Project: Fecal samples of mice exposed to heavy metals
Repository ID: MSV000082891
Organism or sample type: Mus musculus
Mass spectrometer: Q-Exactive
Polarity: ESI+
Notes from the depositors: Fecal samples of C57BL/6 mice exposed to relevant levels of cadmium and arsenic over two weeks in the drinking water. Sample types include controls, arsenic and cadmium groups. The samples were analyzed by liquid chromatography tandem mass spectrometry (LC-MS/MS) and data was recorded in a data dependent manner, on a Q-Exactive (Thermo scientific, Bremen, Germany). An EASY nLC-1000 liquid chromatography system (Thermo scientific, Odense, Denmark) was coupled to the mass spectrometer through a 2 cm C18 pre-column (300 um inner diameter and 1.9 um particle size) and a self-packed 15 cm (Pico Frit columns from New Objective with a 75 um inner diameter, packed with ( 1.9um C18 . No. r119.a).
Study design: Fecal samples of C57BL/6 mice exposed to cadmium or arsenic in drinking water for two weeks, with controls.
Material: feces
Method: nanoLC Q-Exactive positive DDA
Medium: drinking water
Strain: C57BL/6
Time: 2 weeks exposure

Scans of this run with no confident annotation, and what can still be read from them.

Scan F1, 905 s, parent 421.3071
255.1749=1000|114.0919=375 [C6H12NO+]|131.1184=357 [C6H15N2O+]|157.0977=260 [C7H13N2O2+]|227.1801=185 [C17H23+ (C7H18N2O4 lost)]|115.0873=177 [C5H11N2O+]|403.2970=167 [C24H39N2O3+ (H2O lost)]|385.2855=165 [C24H37N2O2+ (2 H2O lost)]|185.0967=150 [C13H13O+]|326.2488=133 [C22H32NO+ (C2H9NO3 lost)]|93.0705=96 [C7H9+]|149.1328=95 [C11H17+]|81.0707=83 [C6H9+]|171.1171=72 [C13H15+]
Assignment: Ion C24H41N2O4+, likely [M+H]+ of C24H40N2O4; structure open. This scan alone may not settle the call. (p = 0.76)

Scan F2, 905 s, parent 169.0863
123.1173=1000|109.0654=635 [C7H9O+ (C2H4O2 lost)]|107.0861=634 [C8H11+ (CH2O3 lost)]|81.0707=550 [C6H9+ (C3H4O3 lost)]|151.1121=378|93.0705=301 [C7H9+ (C2H4O3 lost)]|109.1017=301|95.0862=283 [C7H11+ (C2H2O3 lost)]|123.0809=268 [C8H11O+ (CH2O2 lost)]|133.1016=245|169.0872=196 [C9H13O3+ (precursor)]|111.0446=134 [C6H7O2+ (C3H6O lost)]|67.0552=115 [C5H7+ (C4H6O3 lost)]|69.0708=109 [C5H9+ (C4H4O3 lost)]
Assignment: Ion C9H13O3+, likely [M+H]+ of C9H12O3; structure open. (p = 0.78)

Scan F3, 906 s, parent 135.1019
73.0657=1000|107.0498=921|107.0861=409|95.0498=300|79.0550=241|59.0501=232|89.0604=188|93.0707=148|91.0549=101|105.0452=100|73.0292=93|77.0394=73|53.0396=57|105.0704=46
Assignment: Likely 2-(2-Ethoxyethoxy)ethanol, CCOCCOCCO (C6H14O3, [M+H]+).

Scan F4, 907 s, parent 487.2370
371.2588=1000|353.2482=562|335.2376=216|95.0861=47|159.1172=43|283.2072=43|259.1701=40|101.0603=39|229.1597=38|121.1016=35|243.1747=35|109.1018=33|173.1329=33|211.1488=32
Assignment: Tentative composition C24H39O8S+.

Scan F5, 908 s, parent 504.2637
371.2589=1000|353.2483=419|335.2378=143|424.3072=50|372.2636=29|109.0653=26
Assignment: Tentative composition C24H42NO8S+.

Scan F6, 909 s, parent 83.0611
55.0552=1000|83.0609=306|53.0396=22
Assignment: Ion C4H7N2+, likely [M+H]+ of C4H6N2; structure open.

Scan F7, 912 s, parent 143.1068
97.1019=1000 [C7H13+ (CH2O2 lost)]|83.0863=809 [C6H11+ (C2H4O2 lost)]|55.0552=725 [C4H7+ (C4H8O2 lost)]|85.0656=657 [C5H9O+ (C3H6O lost)]|69.0708=608 [C5H9+ (C3H6O2 lost)]|125.0966=495 [C8H13O+ (H2O lost)]|97.0654=490 [C6H9O+ (C2H6O lost)]|143.1072=355 [C8H15O2+ (precursor)]|107.0860=296 [C8H11+ (2 H2O lost)]|71.0500=270 [C4H7O+ (C4H8O lost)]|125.0601=232|125.0715=232|83.0500=195 [C5H7O+ (C3H8O lost)]|69.0344=173 [C4H5O+ (C4H10O lost)]
Assignment: Ion C8H15O2+, likely [M+H]+ of C8H14O2; structure open. (p = 0.83)

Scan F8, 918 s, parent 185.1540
117.9802=1000|69.0707=573 [C5H9+ (C6H12O2 lost)]|149.1329=520 [C11H17+ (2 H2O lost)]|83.0863=429 [C6H11+ (C5H10O2 lost)]|107.0861=427 [C8H11+ (C3H10O2 lost)]|121.1016=361 [C9H13+ (C2H8O2 lost)]|109.1017=336 [C8H13+ (C3H8O2 lost)]|114.9566=329|97.0655=286 [C6H9O+ (C5H12O lost)]|116.9724=278|185.1540=245 [C11H21O2+ (precursor)]|167.1429=241 [C11H19O+ (H2O lost)]|85.0655=238 [C5H9O+ (C6H12O lost)]|167.1070=234
Assignment: Ion C11H21O2+, likely [M+H]+ of C11H20O2; structure open. (p = 0.95)

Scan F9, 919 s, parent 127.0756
109.1018=1000|81.0707=375 [C6H9+ (CH2O2 lost)]|69.0708=268 [C5H9+ (C2H2O2 lost)]|67.0552=251 [C5H7+ (C2H4O2 lost)]|109.0656=155 [C7H9O+ (H2O lost)]|85.0655=129 [C5H9O+ (C2H2O lost)]|127.0760=112 [C7H11O2+ (precursor)]|71.0501=107 [C4H7O+ (C3H4O lost)]|57.0709=69 [C4H9+ (C3H2O2 lost)]|79.0551=67 [C6H7+ (CH4O2 lost)]|57.0345=62 [C3H5O+ (C4H6O lost)]|99.0811=48 [C6H11O+ (CO lost)]|83.0500=40 [C5H7O+ (C2H4O lost)]|55.0552=38
Assignment: Ion C7H11O2+, likely [M+H]+ of C7H10O2; structure open. (p = 0.88)

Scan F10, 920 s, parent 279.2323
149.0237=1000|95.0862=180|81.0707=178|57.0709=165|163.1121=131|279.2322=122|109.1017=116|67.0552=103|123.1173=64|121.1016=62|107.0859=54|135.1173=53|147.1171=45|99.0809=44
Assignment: Tentative composition C18H31O2+. Some main peaks are unassigned, so the spectrum may be mixed.

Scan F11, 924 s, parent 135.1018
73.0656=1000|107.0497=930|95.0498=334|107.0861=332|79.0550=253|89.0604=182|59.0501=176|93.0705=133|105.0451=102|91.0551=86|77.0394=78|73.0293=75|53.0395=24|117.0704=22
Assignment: Likely 2-(2-Ethoxyethoxy)ethanol, CCOCCOCCO (C6H14O3, [M+H]+).

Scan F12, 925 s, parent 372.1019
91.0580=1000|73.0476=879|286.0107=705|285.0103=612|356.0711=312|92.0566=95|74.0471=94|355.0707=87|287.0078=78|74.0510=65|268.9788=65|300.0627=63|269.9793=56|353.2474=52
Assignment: Likely metal adduct ion. This scan alone may not settle the call. (p = 0.91)

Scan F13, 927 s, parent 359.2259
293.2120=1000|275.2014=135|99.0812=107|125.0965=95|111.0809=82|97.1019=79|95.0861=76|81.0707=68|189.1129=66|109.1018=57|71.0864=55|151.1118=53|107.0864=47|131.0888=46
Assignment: Ranked ion formulas (unconfirmed): C19H35O4S+ 0.56. The first would be C19H34O4S as [M+H]+. Under C19H35O4S+: assigned ions: 293.2120 C18H29O3+, 275.2014 C18H27O2+, 189.1129 C9H17O4+, 151.1118 C10H15O+, 131.0888 C7H15S+, 125.0965 C8H13O+, 111.0809 C7H11O+, 109.1018 C8H13+, 107.0864 C8H11+, 99.0812 C6H11O+, 97.1019 C7H13+, 95.0861 C7H11+, 81.0707 C6H9+, 71.0864 C5H11+. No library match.

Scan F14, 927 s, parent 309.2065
145.1015=1000 [C11H13+ (C7H16O4 lost)]|149.1329=439 [C11H17+ (C7H12O4 lost)]|291.1963=365 [C18H27O3+ (H2O lost)]|95.0862=281 [C7H11+]|147.1171=251 [C11H15+ (C7H14O4 lost)]|81.0707=237 [C6H9+]|109.1018=220 [C8H13+]|201.1643=220 [C15H21+ (C3H8O4 lost)]|83.0863=215 [C6H11+]|227.1795=162 [C17H23+ (CH6O4 lost)]|121.1017=160 [C9H13+ (C9H16O4 lost)]|215.1797=156 [C16H23+ (C2H6O4 lost)]|107.0860=149 [C8H11+]|97.1019=145 [C7H13+]
Assignment: Ion formula C18H29O4+; adduct and structure open. This scan alone may not settle the call. (p = 0.97)

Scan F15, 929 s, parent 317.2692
97.1018=1000 [C7H13+]|69.0707=980 [C5H9+]|83.0863=925 [C6H11+]|95.0861=659 [C7H11+]|81.0707=522 [C6H9+]|245.2269=513 [C18H29+ (H8O4 lost)]|111.1172=503 [C8H15+]|109.1018=463 [C8H13+]|121.1015=363 [C9H13+ (C9H24O4 lost)]|161.1328=356 [C12H17+ (C6H20O4 lost)]|133.1016=346 [C10H13+ (C8H24O4 lost)]|107.0860=334 [C8H11+]|147.1172=326 [C11H15+ (C7H22O4 lost)]|135.1169=278 [C10H15+ (C8H22O4 lost)]
Assignment: Likely 9,10-Dihydroxystearic acid, CCCCCCCCC(O)C(O)CCCCCCCC(=O)O or a close isomer (C18H36O4, [M+H]+). Likely class: Fatty Acyls. (p = 0.84)

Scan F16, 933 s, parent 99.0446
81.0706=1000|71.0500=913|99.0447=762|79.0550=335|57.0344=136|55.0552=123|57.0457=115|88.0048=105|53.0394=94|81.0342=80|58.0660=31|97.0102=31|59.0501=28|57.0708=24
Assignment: Ion formula C5H7O2+; adduct and structure open.

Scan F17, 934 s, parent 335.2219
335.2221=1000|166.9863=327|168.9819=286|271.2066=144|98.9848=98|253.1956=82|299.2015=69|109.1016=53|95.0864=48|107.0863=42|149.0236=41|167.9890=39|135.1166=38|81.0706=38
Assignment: Ion formula C20H31O4+; adduct and structure open. This scan alone may not settle the call.

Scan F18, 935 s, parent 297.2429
95.0862=1000 [C7H11+]|109.1018=962 [C8H13+ (C10H20O3 lost)]|81.0706=913 [C6H9+]|123.0809=640 [C8H11O+ (C10H22O2 lost)]|125.0965=622 [C8H13O+ (C10H20O2 lost)]|163.1121=591 [C11H15O+ (C7H18O2 lost)]|67.0551=508 [C5H7+]|279.2322=508 [C18H31O2+ (H2O lost)]|121.1017=484 [C9H13+ (C9H20O3 lost)]|107.0497=477 [C7H7O+ (C11H26O2 lost)]|107.0861=377 [C8H11+ (C10H22O3 lost)]|135.1172=366 [C10H15+ (C8H18O3 lost)]|123.1173=366 [C9H15+ (C9H18O3 lost)]|69.0707=349 [C5H9+]
Assignment: A weak lead: FA 18:1;O2, C18H34O4, [M+H-H2O]+. (p = 0.52)

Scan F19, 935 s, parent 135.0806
73.0657=1000|107.0497=820 [C7H7O+ (C2H4 lost)]|107.0861=530 [C8H11+ (CO lost)]|135.0807=379 [C9H11O+ (precursor)]|95.0498=292 [C6H7O+ (C3H4 lost)]|93.0706=290 [C7H9+ (C2H2O lost)]|79.0550=265 [C6H7+ (C3H4O lost)]|119.0861=226|89.0604=204|59.0501=196 [C3H7O+ (C6H4 lost)]|91.0550=156 [C7H7+ (C2H4O lost)]|105.0453=110|73.0293=105|105.0705=87 [C8H9+ (CH2O lost)]
Assignment: Ion formula C9H11O+; adduct and structure open. (p = 1.00)

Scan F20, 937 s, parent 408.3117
355.2635=1000 [C24H35O2+ (2 H2O + NH3 lost)]|373.2704=256|309.2580=256 [C23H33+ (CH9NO4 lost)]|327.2608=140|337.2525=129 [C24H33O+ (H9NO3 lost)]|326.2560=99|145.1015=83 [C11H13+]|372.2623=75|159.1166=70 [C12H15+]|107.0861=62 [C8H11+]|213.1639=62 [C16H21+ (C8H21NO4 lost)]|319.2437=60 [C24H31+ (H11NO4 lost)]|147.1171=56 [C11H15+]|356.2660=54
Assignment: [M+NH4]+ of C24H38O4; best candidate, uncertain: 12-Ketolithocholic acid, CC(CCC(=O)O)C1CCC2C3CCC4CC(O)CCC4(C)C3CC(=O)C12C. (p = 0.54).
Possible structures for C24H38O4 [M+NH4]+ (probability): 12-Ketolithocholic acid, CC(CCC(=O)O)C1CCC2C3CCC4CC(O)CCC4(C)C3CC(=O)C12C: 54% | 7beta-Hydroxy-12-oxo-5beta-cholan-24-oic Acid, CC(CCC(=O)O)C1CCC2C3C(O)CC4CCCCC4(C)C3CC(=O)C12C: 7% | 3a,7k-chenodeoxy-cholic-acid, CC(CCC(=O)O)C1CCC2C3C(=O)CC4CC(O)CCC4(C)C3CCC12C: 6% | none of these: 33%

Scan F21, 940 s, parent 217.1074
173.0813=1000 [C8H13O4+ (C2H4O lost)]|155.0706=869 [C8H11O3+ (C2H6O2 lost)]|111.0446=681 [C6H7O2+ (C4H10O3 lost)]|217.1073=644 [C10H17O5+ (precursor)]|89.0604=178 [C4H9O2+ (C6H8O3 lost)]|69.0708=126 [C5H9+ (C5H8O5 lost)]|129.0551=120 [C6H9O3+ (C4H8O2 lost)]|101.0604=112 [C5H9O2+ (C5H8O3 lost)]|111.1173=106 [C8H15+ (C2H2O5 lost)]|199.0972=102 [C10H15O4+ (H2O lost)]|83.0499=100 [C5H7O+ (C5H10O4 lost)]|55.0552=65 [C4H7+ (C6H10O5 lost)]|109.1020=48 [C8H13+ (C2H4O5 lost)]|133.1013=44
Assignment: [M+H]+ of C10H16O5; best candidate, uncertain: Lactone G (AA-DEG), O=C1CCCCC(=O)OCCOCCO1. (p = 0.61).
Possible structures for C10H16O5 [M+H]+ (probability): Lactone G (AA-DEG), O=C1CCCCC(=O)OCCOCCO1: 61% | none of these: 39%

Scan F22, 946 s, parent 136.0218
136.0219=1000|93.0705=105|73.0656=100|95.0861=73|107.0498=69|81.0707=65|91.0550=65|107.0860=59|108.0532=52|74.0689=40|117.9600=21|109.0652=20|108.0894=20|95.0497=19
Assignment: No confident formula. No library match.

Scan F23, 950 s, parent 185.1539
117.9802=1000|127.1123=688 [C8H15O+ (C3H6O lost)]|69.0708=451 [C5H9+ (C6H12O2 lost)]|107.0860=380 [C8H11+ (C3H10O2 lost)]|83.0864=369 [C6H11+ (C5H10O2 lost)]|114.9568=368|121.1017=323 [C9H13+ (C2H8O2 lost)]|149.1328=288 [C11H17+ (2 H2O lost)]|116.9724=284|167.1076=262|109.1017=259 [C8H13+ (C3H8O2 lost)]|166.9816=232|93.0706=216 [C7H9+ (C4H12O2 lost)]|167.1434=212 [C11H19O+ (H2O lost)]
Assignment: Ion C11H21O2+, likely [M+H]+ of C11H20O2; structure open. (p = 0.95)

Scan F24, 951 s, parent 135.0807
73.0656=1000|107.0498=767 [C7H7O+ (C2H4 lost)]|135.0810=378 [C9H11O+ (precursor)]|107.0861=369 [C8H11+ (CO lost)]|95.0498=291 [C6H7O+ (C3H4 lost)]|59.0501=224 [C3H7O+ (C6H4 lost)]|79.0551=199 [C6H7+ (C3H4O lost)]|89.0603=174|93.0705=121 [C7H9+ (C2H2O lost)]|105.0453=109|91.0548=93 [C7H7+ (C2H4O lost)]|73.0292=70|77.0393=52 [C6H5+ (C3H6O lost)]|53.0395=23
Assignment: Ion formula C9H11O+; adduct and structure open. (p = 1.00)

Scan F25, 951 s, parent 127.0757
109.1017=1000|81.0706=421 [C6H9+ (CH2O2 lost)]|67.0551=262 [C5H7+ (C2H4O2 lost)]|69.0707=219 [C5H9+ (C2H2O2 lost)]|109.0653=170 [C7H9O+ (H2O lost)]|85.0655=143 [C5H9O+ (C2H2O lost)]|71.0500=137 [C4H7O+ (C3H4O lost)]|127.0758=105 [C7H11O2+ (precursor)]|57.0709=91 [C4H9+ (C3H2O2 lost)]|79.0549=76 [C6H7+ (CH4O2 lost)]|57.0345=70 [C3H5O+ (C4H6O lost)]|99.0810=44 [C6H11O+ (CO lost)]|83.0499=44 [C5H7O+ (C2H4O lost)]|55.0551=41 [C4H7+ (C3H4O2 lost)]
Assignment: Ion C7H11O2+, likely [M+H]+ of C7H10O2; structure open. (p = 0.88)

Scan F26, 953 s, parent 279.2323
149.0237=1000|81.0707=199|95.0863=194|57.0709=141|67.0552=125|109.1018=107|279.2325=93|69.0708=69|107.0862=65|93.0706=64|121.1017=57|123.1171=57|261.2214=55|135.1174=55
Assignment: Ion formula C18H31O2+; adduct and structure open. Some main peaks are unassigned, so the spectrum may be mixed.

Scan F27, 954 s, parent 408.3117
355.2639=1000 [C24H35O2+ (2 H2O + NH3 lost)]|373.2741=119 [C24H37O3+ (H2O + NH3 lost)]|337.2530=114 [C24H33O+ (H9NO3 lost)]|213.1640=73 [C16H21+ (C8H21NO4 lost)]|309.2590=64 [C23H33+ (CH9NO4 lost)]|319.2433=53 [C24H31+ (H11NO4 lost)]|227.1804=51|356.2663=48|81.0707=48 [C6H9+]|145.1017=47 [C11H13+]|159.1174=44 [C12H15+]|261.1861=41 [C17H25O2+ (C7H17NO2 lost)]|241.1946=38|199.1487=37
Assignment: [M+NH4]+ of C24H38O4; a weak lead is 7alpha-hydroxy-3-oxo-5beta-cholan-24-oate, CC(CCC(=O)O)C1CCC2C3C(O)CC4CC(=O)CCC4(C)C3CCC12C or something close to it. (p = 0.68).
Possible structures for C24H38O4 [M+NH4]+ (probability): Apocholic acid, CC(CCC(=O)O)C1CCC2=C3CCC4CC(O)CCC4(C)C3CC(O)C21C: 30% | 7alpha-hydroxy-3-oxo-5beta-cholan-24-oate, CC(CCC(=O)O)C1CCC2C3C(O)CC4CC(=O)CCC4(C)C3CCC12C: 12% | none of these: 58%

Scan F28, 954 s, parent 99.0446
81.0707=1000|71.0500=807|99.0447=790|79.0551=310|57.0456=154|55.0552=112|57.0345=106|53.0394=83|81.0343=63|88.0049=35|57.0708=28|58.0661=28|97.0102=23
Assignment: Ion C5H7O2+, likely [M+H]+ of C5H6O2; structure open.

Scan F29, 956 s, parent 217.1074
173.0811=1000 [C8H13O4+ (C2H4O lost)]|155.0705=964 [C8H11O3+ (C2H6O2 lost)]|111.0445=750 [C6H7O2+ (C4H10O3 lost)]|217.1071=682 [C10H17O5+ (precursor)]|69.0707=212 [C5H9+ (C5H8O5 lost)]|89.0603=207 [C4H9O2+ (C6H8O3 lost)]|101.0603=159 [C5H9O2+ (C5H8O3 lost)]|111.1173=154 [C8H15+ (C2H2O5 lost)]|83.0499=133 [C5H7O+ (C5H10O4 lost)]|199.0962=129|129.0551=126 [C6H9O3+ (C4H8O2 lost)]|55.0551=101 [C4H7+ (C6H10O5 lost)]|83.0862=101 [C6H11+ (C4H6O5 lost)]|81.0704=74 [C6H9+ (C4H8O5 lost)]
Assignment: [M+H]+ of C10H16O5; best candidate, uncertain: Lactone G (AA-DEG), O=C1CCCCC(=O)OCCOCCO1. (p = 0.60).
Possible structures for C10H16O5 [M+H]+ (probability): Lactone G (AA-DEG), O=C1CCCCC(=O)OCCOCCO1: 60% | none of these: 40%
